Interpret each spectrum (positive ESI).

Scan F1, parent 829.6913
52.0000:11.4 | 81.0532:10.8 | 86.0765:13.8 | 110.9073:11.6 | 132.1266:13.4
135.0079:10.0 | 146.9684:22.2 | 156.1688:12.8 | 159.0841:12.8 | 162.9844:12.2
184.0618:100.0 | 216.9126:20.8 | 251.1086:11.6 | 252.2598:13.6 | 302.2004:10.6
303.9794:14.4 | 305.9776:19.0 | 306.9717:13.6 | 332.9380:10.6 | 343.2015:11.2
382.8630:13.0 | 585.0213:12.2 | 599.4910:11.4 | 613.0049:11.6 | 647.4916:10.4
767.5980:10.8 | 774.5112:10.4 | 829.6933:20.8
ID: Best ion formula, uncertain: C48H95NO7P+. The selected precursor is its M+1 isotope peak. It comes off at 9.3 min.

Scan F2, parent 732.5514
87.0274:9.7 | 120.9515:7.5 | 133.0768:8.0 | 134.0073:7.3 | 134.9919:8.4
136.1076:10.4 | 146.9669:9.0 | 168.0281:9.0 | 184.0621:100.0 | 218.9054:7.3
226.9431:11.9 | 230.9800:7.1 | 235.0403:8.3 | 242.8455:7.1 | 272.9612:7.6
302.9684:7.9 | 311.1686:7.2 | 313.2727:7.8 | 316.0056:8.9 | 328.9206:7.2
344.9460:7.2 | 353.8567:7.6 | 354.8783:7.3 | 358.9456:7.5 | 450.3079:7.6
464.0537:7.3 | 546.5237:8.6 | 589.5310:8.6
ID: Best ion formula, uncertain: C40H79NO8P+. It comes off at 10.5 min.

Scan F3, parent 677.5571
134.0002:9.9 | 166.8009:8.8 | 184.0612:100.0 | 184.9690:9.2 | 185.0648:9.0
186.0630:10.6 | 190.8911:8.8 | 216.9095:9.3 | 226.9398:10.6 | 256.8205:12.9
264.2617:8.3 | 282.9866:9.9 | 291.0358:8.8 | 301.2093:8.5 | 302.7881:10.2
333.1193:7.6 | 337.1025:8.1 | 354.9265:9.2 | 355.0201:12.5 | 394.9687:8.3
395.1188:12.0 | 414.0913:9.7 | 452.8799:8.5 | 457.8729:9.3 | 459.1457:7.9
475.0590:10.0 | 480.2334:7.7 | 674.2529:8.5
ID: Best ion formula, uncertain: C37H78N2O6P+. This scan alone may not settle the call. It comes off at 9.0 min.

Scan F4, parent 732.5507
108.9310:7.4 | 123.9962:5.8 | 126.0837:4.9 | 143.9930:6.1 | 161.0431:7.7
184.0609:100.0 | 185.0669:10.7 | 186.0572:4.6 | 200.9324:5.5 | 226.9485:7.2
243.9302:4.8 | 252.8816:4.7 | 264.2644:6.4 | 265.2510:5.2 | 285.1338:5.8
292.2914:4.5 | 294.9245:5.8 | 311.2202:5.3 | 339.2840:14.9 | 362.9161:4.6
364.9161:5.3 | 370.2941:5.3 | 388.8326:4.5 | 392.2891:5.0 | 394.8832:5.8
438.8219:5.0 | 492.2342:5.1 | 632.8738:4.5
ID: Best ion formula, uncertain: C40H79NO8P+. It comes off at 13.3 min.

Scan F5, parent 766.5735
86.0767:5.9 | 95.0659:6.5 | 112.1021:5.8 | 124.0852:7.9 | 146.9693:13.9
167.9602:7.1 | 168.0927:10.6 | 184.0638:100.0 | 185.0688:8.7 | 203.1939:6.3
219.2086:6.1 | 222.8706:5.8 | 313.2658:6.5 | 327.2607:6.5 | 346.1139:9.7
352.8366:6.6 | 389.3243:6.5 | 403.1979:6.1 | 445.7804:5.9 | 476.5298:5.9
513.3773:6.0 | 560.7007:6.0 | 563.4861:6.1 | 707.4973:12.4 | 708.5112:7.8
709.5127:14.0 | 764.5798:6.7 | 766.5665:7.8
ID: Best ion formula, uncertain: C44H81NO7P+. Class: Glycerophospholipids. This scan alone may not settle the call. It comes off at 9.6 min.

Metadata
Acquired on: maXis
This injection: method: C18 reversed-phase, positive ESI, maXis qTOF; run type: blank
Title: Cross Sectional CF Sputum Samples
